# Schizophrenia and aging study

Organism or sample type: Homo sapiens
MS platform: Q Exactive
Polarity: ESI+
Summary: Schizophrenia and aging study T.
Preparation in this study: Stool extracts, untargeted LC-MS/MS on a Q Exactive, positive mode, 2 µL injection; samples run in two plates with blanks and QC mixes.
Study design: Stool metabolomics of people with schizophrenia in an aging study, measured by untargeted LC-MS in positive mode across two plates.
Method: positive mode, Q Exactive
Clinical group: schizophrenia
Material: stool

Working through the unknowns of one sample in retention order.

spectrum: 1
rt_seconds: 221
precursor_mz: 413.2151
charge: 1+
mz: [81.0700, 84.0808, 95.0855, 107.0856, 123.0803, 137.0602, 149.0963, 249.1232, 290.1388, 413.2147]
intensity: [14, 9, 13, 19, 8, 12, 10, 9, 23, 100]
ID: Low-mass fragments fit 149.0963 C10H13O+, 137.0602 C8H9O2+, 123.0803 C8H11O+, 107.0856 C8H11+, 95.0855 C7H11+, 84.0808 C5H10N+, 81.0700 C6H9+. Possible markers: 84.0808 (lysine or pipecolate immonium).

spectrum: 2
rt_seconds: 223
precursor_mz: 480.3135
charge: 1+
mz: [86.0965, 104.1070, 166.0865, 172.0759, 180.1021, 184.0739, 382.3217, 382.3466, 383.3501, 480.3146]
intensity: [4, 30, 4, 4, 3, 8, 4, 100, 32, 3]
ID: C27H46NO4S+; most likely C27H45NO4S as [M+H]+. No structure assigned. Likely class: Steroids and steroid derivatives. A better scan would help confirm this.
Annotated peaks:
- m/z 86.0965 C5H12N+
- m/z 104.1070 C5H14NO+
- m/z 166.0865 C9H12NO2+
- m/z 382.3466 C27H44N+ (loss of H2O4S)
- m/z 480.3146 C27H46NO4S+ (precursor)

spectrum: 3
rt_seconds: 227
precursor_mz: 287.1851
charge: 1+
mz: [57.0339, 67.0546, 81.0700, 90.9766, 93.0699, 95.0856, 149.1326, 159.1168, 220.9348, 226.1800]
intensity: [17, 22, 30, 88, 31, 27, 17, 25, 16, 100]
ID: Low-mass fragments fit 149.1326 C11H17+, 95.0856 C7H11+, 93.0699 C7H9+, 81.0700 C6H9+, 67.0546 C5H7+, 57.0339 C3H5O+.

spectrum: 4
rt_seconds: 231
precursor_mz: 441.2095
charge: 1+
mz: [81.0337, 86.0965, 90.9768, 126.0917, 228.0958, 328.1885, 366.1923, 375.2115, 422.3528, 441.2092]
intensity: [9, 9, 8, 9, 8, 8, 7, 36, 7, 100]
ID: Low-mass fragments fit 126.0917 C7H12NO+, 86.0965 C5H12N+, 81.0337 C5H5O+. Possible markers: 86.0965 (leucine or isoleucine immonium).

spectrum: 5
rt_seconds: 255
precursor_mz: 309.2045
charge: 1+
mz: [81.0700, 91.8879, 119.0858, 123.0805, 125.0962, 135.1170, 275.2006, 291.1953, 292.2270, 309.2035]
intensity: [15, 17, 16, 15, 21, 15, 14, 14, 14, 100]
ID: Mass differences fit H2O to 291.1953. Low-mass fragments fit 135.1170 C10H15+, 125.0962 C8H13O+, 123.0805 C8H11O+, 119.0858 C9H11+, 81.0700 C6H9+.

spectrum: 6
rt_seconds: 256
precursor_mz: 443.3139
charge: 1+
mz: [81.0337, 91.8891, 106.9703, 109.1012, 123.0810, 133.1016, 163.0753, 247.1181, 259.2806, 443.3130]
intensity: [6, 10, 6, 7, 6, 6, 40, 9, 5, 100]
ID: Low-mass fragments fit 133.1016 C10H13+, 123.0810 C8H11O+, 109.1012 C8H13+, 81.0337 C5H5O+. Tentative formulas, best first: C28H43O4+ 0.25.

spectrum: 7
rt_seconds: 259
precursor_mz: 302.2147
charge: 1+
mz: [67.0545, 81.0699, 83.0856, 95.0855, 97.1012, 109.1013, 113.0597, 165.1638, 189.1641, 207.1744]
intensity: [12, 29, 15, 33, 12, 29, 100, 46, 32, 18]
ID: Best ion formula, uncertain: C16H32NO2S+. The call may need more than this one scan.
Annotated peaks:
- m/z 67.0545 C5H7+
- m/z 81.0699 C6H9+
- m/z 83.0856 C6H11+
- m/z 95.0855 C7H11+
- m/z 97.1012 C7H13+
- m/z 109.1013 C8H13+
- m/z 113.0597 C6H9O2+
- m/z 165.1638 C12H21+
- m/z 189.1641 C14H21+
- m/z 207.1744 C14H23O+ (loss of C2H9NOS)

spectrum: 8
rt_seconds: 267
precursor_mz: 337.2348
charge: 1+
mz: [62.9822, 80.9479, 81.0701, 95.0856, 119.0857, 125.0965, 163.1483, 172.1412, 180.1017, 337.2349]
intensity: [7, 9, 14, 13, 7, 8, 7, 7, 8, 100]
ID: A weak lead: FA 18:1;O2, C18H34O4, [M+Na]+. Another ion of the same compound would help confirm this.
Annotated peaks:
- m/z 81.0701 C6H9+
- m/z 95.0856 C7H11+
- m/z 119.0857 C9H11+
- m/z 125.0965 C8H13O+
- m/z 163.1483 C12H19+
- m/z 337.2349 C18H34NaO4+ (precursor)

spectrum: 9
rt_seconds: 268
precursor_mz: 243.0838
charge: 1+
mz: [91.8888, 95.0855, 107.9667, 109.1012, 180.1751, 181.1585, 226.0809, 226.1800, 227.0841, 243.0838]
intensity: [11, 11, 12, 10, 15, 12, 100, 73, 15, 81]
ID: No confident match or formula.

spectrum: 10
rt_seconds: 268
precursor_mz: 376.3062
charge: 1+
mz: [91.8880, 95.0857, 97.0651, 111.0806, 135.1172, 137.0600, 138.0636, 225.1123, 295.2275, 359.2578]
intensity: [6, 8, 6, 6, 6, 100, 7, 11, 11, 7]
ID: C20H42NO5+; most likely C20H38O5 as [M+NH4]+. No structure assigned. A better scan would help confirm this.
Annotated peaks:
- m/z 95.0857 C7H11+
- m/z 97.0651 C6H9O+
- m/z 111.0806 C7H11O+
- m/z 135.1172 C10H15+
- m/z 137.0600 C8H9O2+
- m/z 295.2275 C18H31O3+ (loss of C2H11NO2)

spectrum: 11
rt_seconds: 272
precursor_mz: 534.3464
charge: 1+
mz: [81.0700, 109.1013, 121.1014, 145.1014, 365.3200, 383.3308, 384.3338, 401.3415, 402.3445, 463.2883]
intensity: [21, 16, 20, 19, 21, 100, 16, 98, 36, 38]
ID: C27H52NO7S+; most likely C27H48O7S as [M+NH4]+. No structure assigned.

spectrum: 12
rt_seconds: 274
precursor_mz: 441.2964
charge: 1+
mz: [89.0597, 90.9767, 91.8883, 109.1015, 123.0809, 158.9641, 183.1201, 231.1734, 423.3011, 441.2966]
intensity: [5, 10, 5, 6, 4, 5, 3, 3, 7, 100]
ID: Best ion formula, uncertain: C26H42NaO4+. Another ion of the same compound would help confirm this.

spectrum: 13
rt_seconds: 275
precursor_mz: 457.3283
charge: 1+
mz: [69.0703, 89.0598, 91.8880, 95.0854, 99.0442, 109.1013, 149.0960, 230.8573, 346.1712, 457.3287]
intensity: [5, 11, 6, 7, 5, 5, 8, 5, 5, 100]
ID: Best ion formula, uncertain: C27H46NaO4+. Another ion of the same compound would help confirm this.
Annotated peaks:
- m/z 69.0703 C5H9+
- m/z 95.0854 C7H11+
- m/z 99.0442 C5H7O2+
- m/z 109.1013 C8H13+
- m/z 149.0960 C10H13O+
- m/z 457.3287 C27H46NaO4+ (precursor)

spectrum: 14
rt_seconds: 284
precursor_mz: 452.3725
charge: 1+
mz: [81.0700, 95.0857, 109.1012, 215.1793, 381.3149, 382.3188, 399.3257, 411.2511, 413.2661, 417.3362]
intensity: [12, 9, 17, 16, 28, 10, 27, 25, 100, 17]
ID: Best ion formula, uncertain: C27H50NO4+. Some main peaks are unassigned, so the spectrum may be mixed.

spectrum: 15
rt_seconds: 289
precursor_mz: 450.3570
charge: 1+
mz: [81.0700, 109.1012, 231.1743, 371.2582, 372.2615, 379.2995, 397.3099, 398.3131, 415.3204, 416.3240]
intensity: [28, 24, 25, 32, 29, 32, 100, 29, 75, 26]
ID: C27H48NO4+; most likely C27H44O4 as [M+NH4]+. No structure assigned.
Annotated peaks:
- m/z 81.0700 C6H9+
- m/z 109.1012 C8H13+
- m/z 231.1743 C16H23O+
- m/z 379.2995 C27H39O+ (loss of H9NO3)
- m/z 397.3099 C27H41O2+ (loss of 2 H2O + NH3)
- m/z 415.3204 C27H43O3+ (loss of H2O + NH3)
